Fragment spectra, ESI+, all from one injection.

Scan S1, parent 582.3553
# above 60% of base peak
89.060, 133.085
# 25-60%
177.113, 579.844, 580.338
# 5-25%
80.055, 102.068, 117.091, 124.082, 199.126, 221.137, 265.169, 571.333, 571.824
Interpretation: Fragments with one fitting formula: 117.091 C6H13O2+, 89.060 C4H9O2+. RT = 215 s

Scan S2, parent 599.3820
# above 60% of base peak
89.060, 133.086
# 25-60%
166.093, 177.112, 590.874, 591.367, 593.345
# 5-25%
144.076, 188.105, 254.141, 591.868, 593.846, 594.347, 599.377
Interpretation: Fragments with one fitting formula: 133.086 C6H13O3+, 89.060 C4H9O2+. RT = 215 s

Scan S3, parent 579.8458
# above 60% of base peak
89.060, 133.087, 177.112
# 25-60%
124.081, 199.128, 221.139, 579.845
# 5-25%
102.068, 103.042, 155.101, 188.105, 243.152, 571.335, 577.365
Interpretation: Fragments with one fitting formula: 133.087 C6H13O3+, 89.060 C4H9O2+. RT = 215 s

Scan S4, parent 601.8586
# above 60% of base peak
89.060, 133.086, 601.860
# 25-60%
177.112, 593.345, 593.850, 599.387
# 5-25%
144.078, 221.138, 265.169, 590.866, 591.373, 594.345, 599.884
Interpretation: Fragments with one fitting formula: 133.086 C6H13O3+, 89.060 C4H9O2+. RT = 215 s

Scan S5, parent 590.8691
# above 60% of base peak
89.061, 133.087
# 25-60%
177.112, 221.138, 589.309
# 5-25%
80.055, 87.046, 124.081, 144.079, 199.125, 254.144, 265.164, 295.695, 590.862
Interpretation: Fragments with one fitting formula: 133.087 C6H13O3+. RT = 216 s

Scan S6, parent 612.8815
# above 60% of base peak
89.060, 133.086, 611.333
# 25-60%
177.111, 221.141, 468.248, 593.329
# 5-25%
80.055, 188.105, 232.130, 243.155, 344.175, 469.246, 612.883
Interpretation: Fragments with one fitting formula: 89.060 C4H9O2+. RT = 217 s

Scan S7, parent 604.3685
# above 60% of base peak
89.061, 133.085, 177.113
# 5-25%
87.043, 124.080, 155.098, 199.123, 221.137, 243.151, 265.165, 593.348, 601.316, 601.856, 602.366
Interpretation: Ion formula probably C30H54NO11+. A better scan would help confirm this. (p = 0.89). RT = 217 s.
Peak assignments: 89.061 C4H9O2+; 133.085 C6H13O3+; 177.113 C8H17O4+; 265.165 C12H25O6+

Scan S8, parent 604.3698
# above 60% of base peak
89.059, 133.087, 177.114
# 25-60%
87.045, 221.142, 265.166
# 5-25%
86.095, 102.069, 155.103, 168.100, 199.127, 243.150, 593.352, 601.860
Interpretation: Ion formula probably C30H54NO11+. A better scan would help confirm this. RT = 218 s

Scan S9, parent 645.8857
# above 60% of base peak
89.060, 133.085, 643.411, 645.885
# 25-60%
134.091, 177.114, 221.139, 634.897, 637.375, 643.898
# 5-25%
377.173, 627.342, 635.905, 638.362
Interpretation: Fragments with one fitting formula: 89.060 C4H9O2+. RT = 218 s

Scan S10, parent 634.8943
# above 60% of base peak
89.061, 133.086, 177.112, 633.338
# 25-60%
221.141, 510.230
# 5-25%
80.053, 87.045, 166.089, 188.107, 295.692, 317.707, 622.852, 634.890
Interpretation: Fragments with one fitting formula: 133.086 C6H13O3+, 87.045 C4H7O2+. RT = 219 s

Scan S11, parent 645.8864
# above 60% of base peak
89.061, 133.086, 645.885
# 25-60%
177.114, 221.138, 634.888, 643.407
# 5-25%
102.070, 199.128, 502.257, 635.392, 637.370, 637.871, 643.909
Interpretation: Fragments with one fitting formula: 133.086 C6H13O3+, 89.061 C4H9O2+. RT = 220 s

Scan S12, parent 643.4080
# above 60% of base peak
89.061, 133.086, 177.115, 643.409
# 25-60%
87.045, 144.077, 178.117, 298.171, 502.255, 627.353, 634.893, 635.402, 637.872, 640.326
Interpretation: Fragments with one fitting formula: 144.077 C5H10N3O2+, 133.086 C6H13O3+. RT = 220 s

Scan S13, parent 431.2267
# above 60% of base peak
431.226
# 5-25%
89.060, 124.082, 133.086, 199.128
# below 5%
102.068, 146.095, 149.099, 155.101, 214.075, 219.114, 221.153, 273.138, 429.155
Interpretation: Ion formula probably C19H36NaO9+. This ion alone may not settle the call. RT = 221 s

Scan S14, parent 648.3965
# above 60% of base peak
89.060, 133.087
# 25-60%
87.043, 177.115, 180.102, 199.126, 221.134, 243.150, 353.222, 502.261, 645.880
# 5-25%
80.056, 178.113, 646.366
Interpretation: Ion formula probably C32H58NO12+. A better scan would help confirm this. RT = 222 s

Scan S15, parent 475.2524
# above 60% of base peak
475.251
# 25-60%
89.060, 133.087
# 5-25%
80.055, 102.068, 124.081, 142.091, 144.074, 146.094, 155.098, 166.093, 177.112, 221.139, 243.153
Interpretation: Ion formula probably C21H40NaO10+. This ion alone may not settle the call. RT = 225 s

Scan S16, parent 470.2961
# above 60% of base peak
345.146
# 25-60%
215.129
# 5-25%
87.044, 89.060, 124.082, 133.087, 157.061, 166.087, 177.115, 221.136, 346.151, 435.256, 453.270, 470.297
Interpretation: Ion formula C21H44NO10+; adduct and structure open. A better scan would help confirm this. RT = 225 s

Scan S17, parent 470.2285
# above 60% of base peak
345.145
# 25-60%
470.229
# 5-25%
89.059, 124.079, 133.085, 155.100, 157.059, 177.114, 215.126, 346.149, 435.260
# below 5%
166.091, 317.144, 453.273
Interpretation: Ion formula probably C25H32N3O6+. This ion alone may not settle the call. (p = 0.62). RT = 226 s.
Peak assignments: 345.145 C18H21N2O5+; 470.229 C25H32N3O6+ precursor

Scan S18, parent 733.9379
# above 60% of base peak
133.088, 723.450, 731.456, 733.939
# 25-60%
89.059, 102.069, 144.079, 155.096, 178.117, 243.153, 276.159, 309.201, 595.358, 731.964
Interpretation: Unassigned. RT = 226 s

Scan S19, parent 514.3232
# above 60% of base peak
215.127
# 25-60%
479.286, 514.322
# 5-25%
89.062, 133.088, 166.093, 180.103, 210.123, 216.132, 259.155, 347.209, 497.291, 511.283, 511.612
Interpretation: Ion formula C23H48NO11+; adduct and structure open. A better scan would help confirm this. RT = 227 s

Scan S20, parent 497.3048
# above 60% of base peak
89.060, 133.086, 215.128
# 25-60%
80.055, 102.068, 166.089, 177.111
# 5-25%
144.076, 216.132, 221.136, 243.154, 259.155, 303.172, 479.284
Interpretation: Fragments with one fitting formula: 133.086 C6H13O3+, 89.060 C4H9O2+. RT = 227 s

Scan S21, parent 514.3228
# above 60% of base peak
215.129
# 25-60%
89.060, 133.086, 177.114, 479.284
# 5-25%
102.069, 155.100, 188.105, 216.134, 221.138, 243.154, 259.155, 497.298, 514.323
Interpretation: C23H48NO11+; most likely C23H44O11 as [M+NH4]+. No structure assigned. (p = 0.88). RT = 228 s.
Peak assignments: 89.060 C4H9O2+; 133.086 C6H13O3+; 177.114 C8H17O4+; 215.129 C11H19O4+; 259.155 C13H23O5+; 479.284 C23H43O10+; 497.298 C23H45O11+; 514.323 C23H48NO11+ precursor
Candidates for C23H44O11 [M+NH4]+, with the chance of each: 0.18 O=C(O)CCCCCCCC(=O)OCCOCCOCCOCCOCCOCCOCCO (in silico); 0.82 none of these

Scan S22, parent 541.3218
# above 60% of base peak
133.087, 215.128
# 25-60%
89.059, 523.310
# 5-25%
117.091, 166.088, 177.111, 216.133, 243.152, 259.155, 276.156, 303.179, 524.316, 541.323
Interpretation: C25H49O12+; most likely C25H48O12 as [M+H]+. No structure assigned. A better scan would help confirm this. (p = 0.90). RT = 230 s.
Peak assignments: 89.059 C4H9O2+; 117.091 C6H13O2+; 133.087 C6H13O3+; 215.128 C11H19O4+; 259.155 C13H23O5+; 541.323 C25H49O12+ precursor
Candidates for C25H48O12 [M+H]+, with the chance of each: 0.15 O=C(O)CCCCCCCC(=O)OCCOCCOCCOCCOCCOCCOCCOCCO (in silico); 0.85 none of these

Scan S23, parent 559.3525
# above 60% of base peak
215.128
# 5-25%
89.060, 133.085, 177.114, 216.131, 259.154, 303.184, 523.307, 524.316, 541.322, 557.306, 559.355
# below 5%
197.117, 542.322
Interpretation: Fragments with one fitting formula: 89.060 C4H9O2+. Candidate ion formulas, none certain: C27H51N4O6S+, score 0.11. RT = 230 s

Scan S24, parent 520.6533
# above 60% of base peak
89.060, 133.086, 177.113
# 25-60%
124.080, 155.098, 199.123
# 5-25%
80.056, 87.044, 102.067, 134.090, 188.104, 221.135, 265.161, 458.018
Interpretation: Fragments with one fitting formula: 89.060 C4H9O2+, 87.044 C4H7O2+. RT = 230 s

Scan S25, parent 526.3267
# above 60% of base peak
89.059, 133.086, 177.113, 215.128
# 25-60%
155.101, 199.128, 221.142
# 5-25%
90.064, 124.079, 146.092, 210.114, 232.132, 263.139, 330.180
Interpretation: Fragments with one fitting formula: 146.092 C5H12N3O2+, 133.086 C6H13O3+, 89.059 C4H9O2+. RT = 230 s

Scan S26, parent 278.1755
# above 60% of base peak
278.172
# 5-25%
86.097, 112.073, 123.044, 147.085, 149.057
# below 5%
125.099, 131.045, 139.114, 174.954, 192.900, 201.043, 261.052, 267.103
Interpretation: Fragments with one fitting formula: 123.044 C7H7O2+, 86.097 C5H12N+. RT = 232 s

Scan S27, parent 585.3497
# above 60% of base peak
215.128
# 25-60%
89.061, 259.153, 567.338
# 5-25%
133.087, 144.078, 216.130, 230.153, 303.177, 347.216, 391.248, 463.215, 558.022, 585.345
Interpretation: C27H53O13+; most likely C27H52O13 as [M+H]+. No structure assigned. A better scan would help confirm this. (p = 0.77). RT = 233 s.
Peak assignments: 89.061 C4H9O2+; 133.087 C6H13O3+; 215.128 C11H19O4+; 567.338 C27H51O12+; 585.345 C27H53O13+ precursor
Candidates for C27H52O13 [M+H]+, with the chance of each: 0.35 C#CCOCCOCCOCCOCCOCCOCCOCCOCCOCCOCCOCCOCCO; 0.65 none of these

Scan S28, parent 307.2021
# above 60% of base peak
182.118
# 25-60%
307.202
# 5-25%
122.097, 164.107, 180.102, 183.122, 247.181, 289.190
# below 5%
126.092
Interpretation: Ion formula probably C17H27N2O3+. (p = 0.51). RT = 233 s.
Peak assignments: 122.097 C8H12N+; 126.092 C7H12NO+; 164.107 C10H14NO+; 180.102 C10H14NO2+; 182.118 C10H16NO2+; 247.181 C15H23N2O+; 307.202 C17H27N2O3+ precursor

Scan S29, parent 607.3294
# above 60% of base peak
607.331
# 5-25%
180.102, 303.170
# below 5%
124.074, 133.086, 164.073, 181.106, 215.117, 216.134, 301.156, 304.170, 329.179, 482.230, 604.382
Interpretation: Ion formula probably C27H52NaO13+. This ion alone may not settle the call. RT = 233 s

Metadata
Sample origin: Homo sapiens
Instrument: maXis
Study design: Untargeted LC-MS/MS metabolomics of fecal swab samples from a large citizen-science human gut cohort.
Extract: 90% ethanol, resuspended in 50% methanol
Material: feces
Clinical group: healthy
Project: AmericanGut3K dataset
